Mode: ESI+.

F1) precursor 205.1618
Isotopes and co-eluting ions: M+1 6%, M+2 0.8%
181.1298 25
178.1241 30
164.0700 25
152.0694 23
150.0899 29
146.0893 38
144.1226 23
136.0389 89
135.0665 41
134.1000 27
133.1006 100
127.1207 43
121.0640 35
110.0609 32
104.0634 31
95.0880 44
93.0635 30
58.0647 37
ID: Neutral losses: C3H9N to 146.0893. Fragments with one fitting formula: 127.1207 C7H15N2+. No formula scored well. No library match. Retention time: 14.3 min. Energy setting: 15.

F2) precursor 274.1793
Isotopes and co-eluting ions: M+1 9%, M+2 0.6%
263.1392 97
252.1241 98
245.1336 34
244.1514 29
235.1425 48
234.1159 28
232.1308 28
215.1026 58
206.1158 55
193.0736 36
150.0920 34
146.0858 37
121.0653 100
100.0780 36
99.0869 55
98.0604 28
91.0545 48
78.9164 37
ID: Neutral losses: C3H6 to 232.1308, C5H8 to 206.1158. No formula scored well. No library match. Retention time: 14.3 min. Energy setting: 15.

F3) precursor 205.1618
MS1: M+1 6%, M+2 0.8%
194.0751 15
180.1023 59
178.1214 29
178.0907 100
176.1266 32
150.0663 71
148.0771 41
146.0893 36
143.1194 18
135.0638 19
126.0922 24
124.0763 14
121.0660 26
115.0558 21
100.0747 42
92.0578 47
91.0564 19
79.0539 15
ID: Neutral losses: C3H9N to 146.0893. No formula scored well. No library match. Retention time: 14.3 min. Energy setting: 15.

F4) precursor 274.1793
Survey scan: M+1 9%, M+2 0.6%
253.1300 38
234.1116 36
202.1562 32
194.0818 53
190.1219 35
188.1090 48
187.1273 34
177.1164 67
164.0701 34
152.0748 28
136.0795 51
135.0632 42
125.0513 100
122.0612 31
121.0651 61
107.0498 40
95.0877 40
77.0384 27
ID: No formula scored well. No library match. Retention time: 14.3 min. Energy setting: 15.

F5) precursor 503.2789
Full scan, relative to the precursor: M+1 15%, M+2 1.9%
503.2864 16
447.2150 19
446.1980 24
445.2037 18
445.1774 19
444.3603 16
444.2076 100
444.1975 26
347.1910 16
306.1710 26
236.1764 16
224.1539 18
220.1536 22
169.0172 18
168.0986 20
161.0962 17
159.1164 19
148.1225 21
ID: Neutral losses: C4H8 to 447.2150, C3H9N to 444.2076. No formula scored well. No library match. Retention time: 14.4 min. Energy setting: 15.

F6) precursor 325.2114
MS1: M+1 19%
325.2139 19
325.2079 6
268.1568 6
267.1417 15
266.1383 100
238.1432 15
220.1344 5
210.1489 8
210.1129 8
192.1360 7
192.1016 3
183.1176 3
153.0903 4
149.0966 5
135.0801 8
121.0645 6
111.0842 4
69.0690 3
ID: Neutral losses: C3H9N to 266.1383. Formula candidates: C17H29N2O4+ 0.56. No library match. Retention time: 14.4 min. Energy setting: 15.

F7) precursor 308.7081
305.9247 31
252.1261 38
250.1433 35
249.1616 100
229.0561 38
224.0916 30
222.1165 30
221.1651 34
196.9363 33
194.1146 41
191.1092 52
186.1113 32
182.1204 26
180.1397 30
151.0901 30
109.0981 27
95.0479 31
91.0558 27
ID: No formula scored well. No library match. The spectrum may be mixed. Retention time: 14.4 min. Energy setting: 15.

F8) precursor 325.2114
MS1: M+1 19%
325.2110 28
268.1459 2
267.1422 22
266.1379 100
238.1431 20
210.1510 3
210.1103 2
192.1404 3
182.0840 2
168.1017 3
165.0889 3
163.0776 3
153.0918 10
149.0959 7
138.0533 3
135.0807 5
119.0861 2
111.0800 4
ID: Neutral losses: C3H9N to 266.1379. Formula candidates: C17H29N2O4+ 0.55. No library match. Retention time: 14.4 min. Energy setting: 15.

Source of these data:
Instrument: Waters SYNAPT G2-S
